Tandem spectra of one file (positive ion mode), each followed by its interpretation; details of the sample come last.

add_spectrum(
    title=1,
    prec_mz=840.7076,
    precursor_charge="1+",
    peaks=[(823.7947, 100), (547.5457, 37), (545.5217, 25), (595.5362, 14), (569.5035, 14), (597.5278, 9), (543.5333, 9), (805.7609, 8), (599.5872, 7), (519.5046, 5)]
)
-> Tentative composition C53H94NO6+. Much of the strong signal is not assigned to this ion. Retention 1557 s.

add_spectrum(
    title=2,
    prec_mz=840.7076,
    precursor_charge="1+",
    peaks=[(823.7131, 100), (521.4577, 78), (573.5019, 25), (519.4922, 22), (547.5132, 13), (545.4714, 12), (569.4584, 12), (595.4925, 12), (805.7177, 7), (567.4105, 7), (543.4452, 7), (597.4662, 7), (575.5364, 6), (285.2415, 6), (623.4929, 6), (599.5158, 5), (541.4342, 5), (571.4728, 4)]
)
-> Tentative composition C53H94NO6+. Retention 1568 s.

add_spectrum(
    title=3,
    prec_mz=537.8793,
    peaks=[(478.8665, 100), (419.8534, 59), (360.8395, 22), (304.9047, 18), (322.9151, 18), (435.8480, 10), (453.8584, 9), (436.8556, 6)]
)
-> Reads as inorganic or metal-containing ion. Confidence 0.80. Retention 1552 s.

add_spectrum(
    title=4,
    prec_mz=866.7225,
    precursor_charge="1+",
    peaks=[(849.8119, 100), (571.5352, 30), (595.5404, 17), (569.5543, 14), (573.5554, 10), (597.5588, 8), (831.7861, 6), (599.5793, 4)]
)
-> Tentative composition C55H96NO6+. A better scan would help confirm this. Much of the strong signal is not assigned to this ion. Retention 1558 s.

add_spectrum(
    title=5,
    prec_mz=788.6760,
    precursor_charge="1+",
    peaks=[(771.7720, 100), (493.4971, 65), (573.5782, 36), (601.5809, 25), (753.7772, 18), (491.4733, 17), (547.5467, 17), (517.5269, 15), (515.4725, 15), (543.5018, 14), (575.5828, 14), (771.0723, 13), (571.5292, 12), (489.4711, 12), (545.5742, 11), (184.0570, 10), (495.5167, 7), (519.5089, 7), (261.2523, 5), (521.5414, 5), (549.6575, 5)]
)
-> Tentative composition C49H90NO6+. Retention 1549 s.

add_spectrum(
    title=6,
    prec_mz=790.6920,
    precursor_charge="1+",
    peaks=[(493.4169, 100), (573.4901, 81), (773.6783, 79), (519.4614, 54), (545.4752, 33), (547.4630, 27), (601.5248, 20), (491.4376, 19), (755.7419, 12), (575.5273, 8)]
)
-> The ion is C49H92NO6+. Retention 1567 s.

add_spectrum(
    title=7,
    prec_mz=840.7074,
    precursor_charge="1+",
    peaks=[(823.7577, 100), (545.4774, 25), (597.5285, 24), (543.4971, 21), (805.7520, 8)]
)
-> Tentative composition C53H94NO6+. Much of the strong signal is not assigned to this ion. Retention 1548 s.

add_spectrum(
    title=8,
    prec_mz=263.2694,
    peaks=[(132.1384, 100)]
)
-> Tentative composition C14H35N2O2+. Confidence 0.74. Retention 1537 s.
Peak assignments: 132.1384 C7H18NO+ (loss of C7H17NO)

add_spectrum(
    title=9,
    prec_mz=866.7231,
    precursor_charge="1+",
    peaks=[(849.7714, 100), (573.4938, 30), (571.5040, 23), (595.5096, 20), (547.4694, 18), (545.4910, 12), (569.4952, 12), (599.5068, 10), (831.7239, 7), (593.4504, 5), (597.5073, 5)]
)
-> The ion is C55H96NO6+. Retention 1568 s.

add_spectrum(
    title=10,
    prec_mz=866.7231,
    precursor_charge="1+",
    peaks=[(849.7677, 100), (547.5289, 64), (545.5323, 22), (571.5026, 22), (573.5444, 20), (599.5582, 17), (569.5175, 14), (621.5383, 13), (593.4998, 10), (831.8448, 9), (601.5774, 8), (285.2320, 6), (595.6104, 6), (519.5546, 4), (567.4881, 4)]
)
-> Tentative composition C55H96NO6+. Retention 1576 s.

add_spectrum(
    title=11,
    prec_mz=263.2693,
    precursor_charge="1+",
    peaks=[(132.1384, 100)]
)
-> Tentative composition C14H35N2O2+. Confidence 0.74. Retention 1547 s.
Peak assignments: 132.1384 C7H18NO+ (loss of C7H17NO)

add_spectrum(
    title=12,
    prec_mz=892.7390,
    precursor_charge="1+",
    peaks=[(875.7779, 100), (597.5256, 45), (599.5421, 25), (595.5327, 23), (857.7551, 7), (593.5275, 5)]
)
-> Tentative composition C57H98NO6+. Much of the strong signal is not assigned to this ion. Retention 1570 s.

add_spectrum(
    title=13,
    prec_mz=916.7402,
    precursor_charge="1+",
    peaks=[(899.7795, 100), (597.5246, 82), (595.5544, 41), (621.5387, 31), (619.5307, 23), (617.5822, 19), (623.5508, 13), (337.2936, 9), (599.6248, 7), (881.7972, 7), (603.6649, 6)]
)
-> Tentative composition C59H98NO6+. Confidence 0.52. Retention 1555 s.
Peak assignments: 621.5387 C46H69+; 619.5307 C39H71O5+; 597.5246 C40H69O3+

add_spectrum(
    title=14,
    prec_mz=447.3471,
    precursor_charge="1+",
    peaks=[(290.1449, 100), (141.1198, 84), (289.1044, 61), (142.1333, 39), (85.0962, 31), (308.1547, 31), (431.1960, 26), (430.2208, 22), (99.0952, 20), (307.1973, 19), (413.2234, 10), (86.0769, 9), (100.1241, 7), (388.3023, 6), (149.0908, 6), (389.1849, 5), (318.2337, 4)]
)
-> Tentative composition C28H47O4+. A better scan would help confirm this. Much of the strong signal is not assigned to this ion. Retention 1542 s.

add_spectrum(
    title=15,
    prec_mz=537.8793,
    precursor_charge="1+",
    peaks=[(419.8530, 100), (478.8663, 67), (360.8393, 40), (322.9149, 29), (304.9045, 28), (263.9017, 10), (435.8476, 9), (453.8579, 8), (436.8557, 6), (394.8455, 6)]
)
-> Reads as inorganic or metal-containing ion. Confidence 0.80. Retention 1566 s.

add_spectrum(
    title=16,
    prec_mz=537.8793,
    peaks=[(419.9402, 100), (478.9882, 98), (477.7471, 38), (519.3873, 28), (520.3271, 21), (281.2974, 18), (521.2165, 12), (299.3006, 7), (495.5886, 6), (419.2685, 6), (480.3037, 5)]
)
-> Reads as inorganic or metal-containing ion. A better scan would help confirm this. Confidence 0.78. Retention 1553 s.

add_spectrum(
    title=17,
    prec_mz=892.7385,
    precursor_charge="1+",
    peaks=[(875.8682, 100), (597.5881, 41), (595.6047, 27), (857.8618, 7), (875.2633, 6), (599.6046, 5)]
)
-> Tentative composition C57H98NO6+. A better scan would help confirm this. Much of the strong signal is not assigned to this ion. Retention 1561 s.

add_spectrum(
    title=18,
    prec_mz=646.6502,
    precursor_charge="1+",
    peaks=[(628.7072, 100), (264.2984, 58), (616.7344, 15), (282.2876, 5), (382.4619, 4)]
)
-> The ion is C43H84NO2+. A better scan would help confirm this. Much of the strong signal is not assigned to this ion. Retention 1547 s.

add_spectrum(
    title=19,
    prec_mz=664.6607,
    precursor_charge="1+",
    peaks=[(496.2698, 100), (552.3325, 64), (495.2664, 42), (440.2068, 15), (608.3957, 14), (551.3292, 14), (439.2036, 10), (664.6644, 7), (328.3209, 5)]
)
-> Tentative composition C43H86NO3+. Much of the strong signal is not assigned to this ion. Retention 1543 s.

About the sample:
Sample origin: Homo sapiens
Acquired on: LTQ Velos ETD
Method: LC-MS/MS lipidomics positive mode
Clinical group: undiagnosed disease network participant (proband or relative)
Material: blood plasma
Study: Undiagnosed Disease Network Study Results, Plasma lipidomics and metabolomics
